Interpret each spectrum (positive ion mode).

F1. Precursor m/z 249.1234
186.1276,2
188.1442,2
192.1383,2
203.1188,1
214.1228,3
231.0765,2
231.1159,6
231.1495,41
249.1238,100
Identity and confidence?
Best ion formula, uncertain: C13H17N2O3+. Elutes at 154 s.

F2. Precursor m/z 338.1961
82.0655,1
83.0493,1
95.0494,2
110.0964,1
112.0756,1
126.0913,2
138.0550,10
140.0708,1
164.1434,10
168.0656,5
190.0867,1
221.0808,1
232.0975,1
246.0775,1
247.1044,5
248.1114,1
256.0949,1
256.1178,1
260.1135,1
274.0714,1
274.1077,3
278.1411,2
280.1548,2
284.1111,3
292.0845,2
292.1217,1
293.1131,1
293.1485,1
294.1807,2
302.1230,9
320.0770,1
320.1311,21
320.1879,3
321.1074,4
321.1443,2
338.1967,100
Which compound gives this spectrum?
Best ion formula, uncertain: C18H28NO5+. This ion alone may not settle the call. Elutes at 140 s.

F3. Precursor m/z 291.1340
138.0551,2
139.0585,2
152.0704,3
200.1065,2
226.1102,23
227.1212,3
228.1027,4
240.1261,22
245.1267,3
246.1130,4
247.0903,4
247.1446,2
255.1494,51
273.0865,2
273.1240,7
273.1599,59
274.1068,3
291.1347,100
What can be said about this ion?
Best ion formula, uncertain: C15H19N2O4+. Elutes at 159 s.

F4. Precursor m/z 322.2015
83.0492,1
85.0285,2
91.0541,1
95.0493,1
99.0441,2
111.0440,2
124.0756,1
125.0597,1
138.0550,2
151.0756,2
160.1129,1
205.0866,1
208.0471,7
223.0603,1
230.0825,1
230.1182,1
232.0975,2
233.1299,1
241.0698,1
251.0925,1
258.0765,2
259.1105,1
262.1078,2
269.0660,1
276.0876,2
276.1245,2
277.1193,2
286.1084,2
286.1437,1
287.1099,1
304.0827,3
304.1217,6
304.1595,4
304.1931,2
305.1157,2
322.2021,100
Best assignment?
Best ion formula, uncertain: C18H28NO4+. Elutes at 147 s.

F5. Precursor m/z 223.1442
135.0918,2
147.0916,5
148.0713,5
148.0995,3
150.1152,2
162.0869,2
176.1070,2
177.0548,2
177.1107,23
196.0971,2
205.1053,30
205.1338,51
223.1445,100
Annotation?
Composition C12H19N2O2+; not identified further. Elutes at 152 s.

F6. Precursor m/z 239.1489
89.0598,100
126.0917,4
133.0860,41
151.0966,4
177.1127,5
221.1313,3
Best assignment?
[M+H]+ of C10H22O6, probably pentaethylene glycol, OCCOCCOCCOCCOCCO. Class: Organooxygen compounds. Elutes at 148 s.
Structure candidates for C10H22O6 [M+H]+, most likely first: pentaethylene glycol, OCCOCCOCCOCCOCCO, p=83% | something else, p=17%
Peak assignments: m/z 89.0598 C4H9O2+ (*CCOCCO) | m/z 177.1127 C8H17O4+ (*CCOCCOCCOCCO)

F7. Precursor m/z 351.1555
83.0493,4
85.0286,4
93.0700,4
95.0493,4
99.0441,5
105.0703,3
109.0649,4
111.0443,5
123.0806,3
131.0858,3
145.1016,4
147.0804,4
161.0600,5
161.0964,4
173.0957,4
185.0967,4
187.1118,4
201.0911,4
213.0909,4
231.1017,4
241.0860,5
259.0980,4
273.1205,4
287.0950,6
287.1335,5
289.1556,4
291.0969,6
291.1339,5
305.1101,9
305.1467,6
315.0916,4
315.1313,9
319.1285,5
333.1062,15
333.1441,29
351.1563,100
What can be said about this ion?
Composition C17H23N2O6+; not identified further. This scan alone may not settle the call. Elutes at 158 s.
Peak assignments: m/z 83.0493 C5H7O+ | m/z 85.0286 C4H5O2+ | m/z 93.0700 C7H9+ | m/z 95.0493 C6H7O+ | m/z 99.0441 C5H7O2+ | m/z 105.0703 C8H9+ | m/z 109.0649 C7H9O+ | m/z 111.0443 C6H7O2+ | m/z 123.0806 C8H11O+ | m/z 131.0858 C10H11+ | m/z 147.0804 C10H11O+ | m/z 161.0600 C10H9O2+ (loss of C7H14N2O4) | m/z 161.0964 C11H13O+ (loss of C6H10N2O5) | m/z 173.0957 C12H13O+ (loss of C5H10N2O5) | m/z 185.0967 C13H13O+ (loss of C4H10N2O5) | m/z 187.1118 C13H15O+ (loss of C4H8N2O5) | m/z 201.0911 C13H13O2+ (loss of C4H10N2O4) | m/z 213.0909 C14H13O2+ (loss of C3H10N2O4) | m/z 231.1017 C14H15O3+ (loss of C3H8N2O3) | m/z 241.0860 C15H13O3+ (loss of C2H10N2O3) | m/z 273.1205 C12H19NO6+• | m/z 289.1556 C16H21N2O3+ (loss of CH2O3) | m/z 291.0969 C14H15N2O5+ (loss of C3H8O) | m/z 291.1339 C15H19N2O4+ (loss of C2H4O2) | m/z 319.1285 C16H19N2O5+ (loss of CH4O) | m/z 333.1441 C17H21N2O5+ (loss of H2O) | m/z 351.1563 precursor

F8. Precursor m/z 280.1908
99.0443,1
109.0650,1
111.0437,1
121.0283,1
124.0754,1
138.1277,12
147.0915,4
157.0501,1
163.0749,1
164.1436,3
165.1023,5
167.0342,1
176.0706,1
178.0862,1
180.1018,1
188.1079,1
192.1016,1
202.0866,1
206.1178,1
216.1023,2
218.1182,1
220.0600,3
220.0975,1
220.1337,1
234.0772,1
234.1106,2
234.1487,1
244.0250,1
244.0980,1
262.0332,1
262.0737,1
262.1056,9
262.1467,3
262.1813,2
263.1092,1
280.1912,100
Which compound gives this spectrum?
Best ion formula, uncertain: C16H26NO3+. Elutes at 141 s.

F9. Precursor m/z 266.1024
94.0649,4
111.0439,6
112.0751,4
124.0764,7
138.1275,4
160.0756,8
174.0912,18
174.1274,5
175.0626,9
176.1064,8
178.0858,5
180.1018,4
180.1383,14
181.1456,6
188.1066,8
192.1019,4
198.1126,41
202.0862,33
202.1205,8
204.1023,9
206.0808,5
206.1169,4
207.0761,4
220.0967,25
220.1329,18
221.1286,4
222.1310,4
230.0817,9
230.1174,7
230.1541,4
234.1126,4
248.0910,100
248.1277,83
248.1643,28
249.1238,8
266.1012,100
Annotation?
Likely formula C13H15NO5 ([M+H]+, ion C13H16NO5+). Elutes at 155 s.
Peak assignments: m/z 111.0439 C6H7O2+ (loss of C7H9NO3) | m/z 124.0764 C7H10NO+ (loss of C6H6O4) | m/z 160.0756 C10H10NO+ (loss of C3H6O4) | m/z 174.0912 C11H12NO+ (loss of C2H4O4) | m/z 176.1064 C11H14NO+ (loss of C2H2O4) | m/z 178.0858 C10H12NO2+ (loss of C3H4O3) | m/z 180.1018 C10H14NO2+ (loss of C3H2O3) | m/z 188.1066 C12H14NO+ (loss of CH2O4) | m/z 202.0862 C12H12NO2+ (loss of CH2O2 + H2O) | m/z 204.1023 C12H14NO2+ (loss of CH2O3) | m/z 206.0808 C11H12NO3+ (loss of C2H4O2) | m/z 220.0967 C12H14NO3+ (loss of CH2O2) | m/z 230.0817 C13H12NO3+ (loss of 2 H2O) | m/z 248.0910 C13H14NO4+ (loss of H2O) | m/z 266.1012 precursor

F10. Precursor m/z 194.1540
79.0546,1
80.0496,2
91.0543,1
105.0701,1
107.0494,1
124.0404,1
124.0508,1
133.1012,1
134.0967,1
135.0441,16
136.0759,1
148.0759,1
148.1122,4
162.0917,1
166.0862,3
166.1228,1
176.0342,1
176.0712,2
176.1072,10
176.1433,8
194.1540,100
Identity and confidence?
Likely formula C12H19NO ([M+H]+, ion C12H20NO+). Elutes at 145 s.

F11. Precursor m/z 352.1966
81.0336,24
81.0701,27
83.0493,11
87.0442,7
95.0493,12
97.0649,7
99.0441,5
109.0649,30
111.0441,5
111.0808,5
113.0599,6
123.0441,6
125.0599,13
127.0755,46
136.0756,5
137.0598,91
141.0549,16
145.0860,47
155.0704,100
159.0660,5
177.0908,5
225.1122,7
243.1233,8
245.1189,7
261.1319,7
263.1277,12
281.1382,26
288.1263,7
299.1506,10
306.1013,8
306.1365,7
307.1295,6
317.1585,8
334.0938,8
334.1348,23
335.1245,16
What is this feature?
Best ion formula, uncertain: C15H30NO8+. Elutes at 156 s.
Peak assignments: m/z 81.0336 C5H5O+ | m/z 81.0701 C6H9+ | m/z 83.0493 C5H7O+ | m/z 87.0442 C4H7O2+ | m/z 95.0493 C6H7O+ | m/z 97.0649 C6H9O+ | m/z 99.0441 C5H7O2+ | m/z 109.0649 C7H9O+ | m/z 111.0441 C6H7O2+ | m/z 111.0808 C7H11O+ | m/z 113.0599 C6H9O2+ | m/z 123.0441 C7H7O2+ | m/z 125.0599 C7H9O2+ | m/z 127.0755 C7H11O2+ | m/z 136.0756 C8H10NO+ | m/z 137.0598 C8H9O2+ | m/z 141.0549 C7H9O3+ | m/z 155.0704 C8H11O3+ (loss of C7H19NO5) | m/z 159.0660 C7H11O4+ (loss of C8H19NO4) | m/z 177.0908 C11H13O2+ (loss of C4H17NO6) | m/z 225.1122 C12H17O4+ (loss of C3H13NO4) | m/z 243.1233 C12H19O5+ (loss of C3H11NO3) | m/z 263.1277 C15H19O4+ (loss of H11NO4) | m/z 281.1382 C15H21O5+ (loss of H9NO3)

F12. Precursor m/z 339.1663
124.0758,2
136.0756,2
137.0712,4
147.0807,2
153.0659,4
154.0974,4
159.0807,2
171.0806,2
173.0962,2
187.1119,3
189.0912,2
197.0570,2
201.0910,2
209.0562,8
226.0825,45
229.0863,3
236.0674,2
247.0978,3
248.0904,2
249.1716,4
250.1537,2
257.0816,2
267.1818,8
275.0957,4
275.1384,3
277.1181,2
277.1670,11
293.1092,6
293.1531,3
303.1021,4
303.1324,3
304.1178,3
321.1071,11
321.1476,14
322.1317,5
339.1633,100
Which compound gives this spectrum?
Fragments with one fitting formula: 154.0974 C7H12N3O+, 153.0659 C7H9N2O2+, 137.0712 C7H9N2O+, 124.0758 C7H10NO+. Elutes at 153 s.

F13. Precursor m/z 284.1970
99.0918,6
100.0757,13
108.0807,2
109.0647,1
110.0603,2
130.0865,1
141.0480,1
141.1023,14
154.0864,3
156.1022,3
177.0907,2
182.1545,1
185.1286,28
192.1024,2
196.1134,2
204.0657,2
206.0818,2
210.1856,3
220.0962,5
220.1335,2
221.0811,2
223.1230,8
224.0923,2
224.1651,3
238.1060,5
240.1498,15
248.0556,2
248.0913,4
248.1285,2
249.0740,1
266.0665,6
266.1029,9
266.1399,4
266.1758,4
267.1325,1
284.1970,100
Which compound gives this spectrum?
Likely formula C14H25N3O3 ([M+H]+, ion C14H26N3O3+). Elutes at 161 s.
Peak assignments: m/z 99.0918 C5H11N2+ (loss of C9H15NO3) | m/z 100.0757 C5H10NO+ (loss of C9H16N2O2) | m/z 108.0807 C7H10N+ (loss of C7H16N2O3) | m/z 109.0647 C7H9O+ (loss of C7H17N3O2) | m/z 110.0603 C6H8NO+ (loss of C8H18N2O2) | m/z 130.0865 C6H12NO2+ (loss of C8H14N2O) | m/z 141.1023 C7H13N2O+ (loss of C7H13NO2) | m/z 154.0864 C8H12NO2+ (loss of C6H14N2O) | m/z 156.1022 C8H14NO2+ (loss of C6H12N2O) | m/z 177.0907 C11H13O2+ (loss of C3H13N3O) | m/z 182.1545 C11H20NO+ (loss of C3H6N2O2) | m/z 185.1286 C9H17N2O2+ (loss of C5H9NO) | m/z 192.1024 C11H14NO2+ (loss of C3H12N2O) | m/z 210.1856 C13H24NO+ (loss of CH2N2O2) | m/z 220.1335 C13H18NO2+ (loss of CH8N2O) | m/z 224.1651 C13H22NO2+ (loss of CH4N2O) | m/z 284.1970 precursor

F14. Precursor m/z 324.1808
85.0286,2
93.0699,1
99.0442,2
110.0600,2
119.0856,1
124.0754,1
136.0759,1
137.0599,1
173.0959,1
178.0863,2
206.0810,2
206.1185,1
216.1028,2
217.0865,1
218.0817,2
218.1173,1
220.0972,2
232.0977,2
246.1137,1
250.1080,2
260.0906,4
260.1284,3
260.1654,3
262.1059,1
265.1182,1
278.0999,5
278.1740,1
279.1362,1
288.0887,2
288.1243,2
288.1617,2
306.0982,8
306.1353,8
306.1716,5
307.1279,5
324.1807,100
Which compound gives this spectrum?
Composition C17H26NO5+; not identified further. This ion alone may not settle the call. Elutes at 161 s.

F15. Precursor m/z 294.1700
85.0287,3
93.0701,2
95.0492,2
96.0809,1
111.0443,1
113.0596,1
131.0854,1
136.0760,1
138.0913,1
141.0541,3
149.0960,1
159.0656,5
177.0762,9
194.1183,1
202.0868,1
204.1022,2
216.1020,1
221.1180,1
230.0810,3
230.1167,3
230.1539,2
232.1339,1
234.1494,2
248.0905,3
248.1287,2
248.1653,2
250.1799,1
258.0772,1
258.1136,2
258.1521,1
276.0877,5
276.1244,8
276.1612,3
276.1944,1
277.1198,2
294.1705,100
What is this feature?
Best ion formula, uncertain: C16H24NO4+. Elutes at 159 s.

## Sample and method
Source given for the study: environmental samples
Instrument: Q Exactive
Sample: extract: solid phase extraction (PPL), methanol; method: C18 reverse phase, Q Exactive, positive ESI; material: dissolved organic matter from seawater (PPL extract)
Data set: Lab ETNP 2017 and 2018
Keywords: DOM, marine metabolomes
